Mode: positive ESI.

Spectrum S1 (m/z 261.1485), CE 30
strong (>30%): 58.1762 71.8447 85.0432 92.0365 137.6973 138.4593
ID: Composition C16H21O3+; not identified further. Another ion of the same compound would help confirm this. Some main peaks are unassigned, so the spectrum may be mixed. RT 23.6 min.

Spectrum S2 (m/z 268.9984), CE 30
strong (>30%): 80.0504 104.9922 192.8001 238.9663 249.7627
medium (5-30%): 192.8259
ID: Reads as salt cluster ion (C6H9O6Na4+). This scan alone may not settle the call. Estimated probability 0.95. The spectrum may be mixed. RT 23.6 min.

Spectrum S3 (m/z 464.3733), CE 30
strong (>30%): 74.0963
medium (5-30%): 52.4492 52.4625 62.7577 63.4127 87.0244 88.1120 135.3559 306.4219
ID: Composition C28H50NO4+; not identified further. Estimated probability 0.90. RT 23.6 min.

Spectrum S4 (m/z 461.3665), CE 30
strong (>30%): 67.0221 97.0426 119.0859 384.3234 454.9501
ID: Composition C25H50NO6+; not identified further. What was isolated is the M+1 isotope of that ion. RT 23.6 min.

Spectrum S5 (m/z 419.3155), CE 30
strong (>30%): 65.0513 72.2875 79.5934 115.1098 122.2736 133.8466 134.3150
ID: Tentative composition C26H43O4+. This scan alone may not settle the call. Some main peaks are unassigned, so the spectrum may be mixed. RT 23.6 min.

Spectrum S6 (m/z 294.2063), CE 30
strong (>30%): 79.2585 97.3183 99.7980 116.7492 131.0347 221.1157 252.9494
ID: Composition C17H28NO3+; not identified further. This scan alone may not settle the call. Some main peaks are unassigned, so the spectrum may be mixed. RT 23.6 min.

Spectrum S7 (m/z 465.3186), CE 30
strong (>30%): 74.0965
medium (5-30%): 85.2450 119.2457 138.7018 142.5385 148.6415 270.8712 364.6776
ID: Tentative composition C25H46NaO6+. Another ion of the same compound would help confirm this. Some main peaks are unassigned, so the spectrum may be mixed. The spectrum may be mixed. RT 23.6 min.

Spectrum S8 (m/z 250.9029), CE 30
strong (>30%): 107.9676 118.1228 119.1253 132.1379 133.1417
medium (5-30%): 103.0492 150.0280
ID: Unassigned. The spectrum may be mixed. RT 23.6 min.

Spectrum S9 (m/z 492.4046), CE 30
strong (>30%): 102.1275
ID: Tentative composition C30H54NO4+. Estimated probability 0.72. RT 23.6 min.

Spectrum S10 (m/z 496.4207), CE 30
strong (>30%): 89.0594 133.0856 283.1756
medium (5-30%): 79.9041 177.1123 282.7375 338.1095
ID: C26H58NO7+; most likely C26H54O7 as [M+NH4]+. No structure assigned. Estimated probability 0.90. RT 23.6 min.
Structure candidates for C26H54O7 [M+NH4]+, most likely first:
3,6,9,12,15,18-Hexaoxadotriacontan-1-ol, CCCCCCCCCCCCCCOCCOCCOCCOCCOCCOCCO (30%)
CCCCCCCCCCCCC(C)OCCOCCOCCOCCOCCOCCO (in silico) (7%)
something else (63%)

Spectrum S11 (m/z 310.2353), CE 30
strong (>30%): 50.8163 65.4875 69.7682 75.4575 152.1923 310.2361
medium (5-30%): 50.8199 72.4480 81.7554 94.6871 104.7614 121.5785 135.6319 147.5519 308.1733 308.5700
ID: Composition C16H33NNaO3+; not identified further. Another ion of the same compound would help confirm this. Some main peaks are unassigned, so the spectrum may be mixed. RT 23.6 min.

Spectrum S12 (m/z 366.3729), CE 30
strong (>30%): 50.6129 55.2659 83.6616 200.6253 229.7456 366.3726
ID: Tentative composition C24H48NO+. This scan alone may not settle the call. Some main peaks are unassigned, so the spectrum may be mixed. RT 23.6 min.

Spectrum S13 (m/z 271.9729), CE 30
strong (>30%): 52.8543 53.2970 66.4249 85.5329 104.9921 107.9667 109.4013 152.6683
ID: Reads as salt cluster ion (C4H6NO7Na4+). Estimated probability 0.97. The spectrum may be mixed. RT 23.6 min.

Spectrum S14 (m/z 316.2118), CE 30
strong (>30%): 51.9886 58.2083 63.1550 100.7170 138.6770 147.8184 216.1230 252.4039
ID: Tentative composition C16H30NO5+. Some main peaks are unassigned, so the spectrum may be mixed. RT 23.6 min.

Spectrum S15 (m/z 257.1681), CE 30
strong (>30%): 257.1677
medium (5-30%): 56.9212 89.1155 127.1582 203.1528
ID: Tentative composition C13H25N2OS+. This scan alone may not settle the call. RT 23.7 min.

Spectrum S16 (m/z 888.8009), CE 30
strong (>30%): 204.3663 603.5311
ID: Composition C56H106NO6+; not identified further. This scan alone may not settle the call. RT 23.7 min.

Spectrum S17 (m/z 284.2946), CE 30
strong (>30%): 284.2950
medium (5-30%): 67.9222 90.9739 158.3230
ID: Tentative composition C18H38NO+. This scan alone may not settle the call. RT 23.7 min.

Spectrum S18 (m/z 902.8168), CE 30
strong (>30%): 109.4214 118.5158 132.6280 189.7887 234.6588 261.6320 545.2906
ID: Composition C57H108NO6+; not identified further. This scan alone may not settle the call. Some main peaks are unassigned, so the spectrum may be mixed. RT 23.7 min.

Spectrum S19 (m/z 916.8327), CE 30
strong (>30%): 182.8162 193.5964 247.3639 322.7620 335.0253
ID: Composition C58H110NO6+; not identified further. This scan alone may not settle the call. Some main peaks are unassigned, so the spectrum may be mixed. RT 23.7 min.

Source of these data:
Sample origin: Caenorhabditis elegans
Mass spectrometer: Thermo Orbitrap ID-X Tribrid
Study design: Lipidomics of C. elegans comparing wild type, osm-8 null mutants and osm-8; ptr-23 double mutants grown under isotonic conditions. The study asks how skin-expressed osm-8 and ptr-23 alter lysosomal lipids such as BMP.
Genotype: osm-8(dr170) mutant
Medium: NGM plates with OP50, 51 mM NaCl
Material: whole worms (day 1 adults)
Time: day 1 adult
Method: positive mode lipidomics, C18
Data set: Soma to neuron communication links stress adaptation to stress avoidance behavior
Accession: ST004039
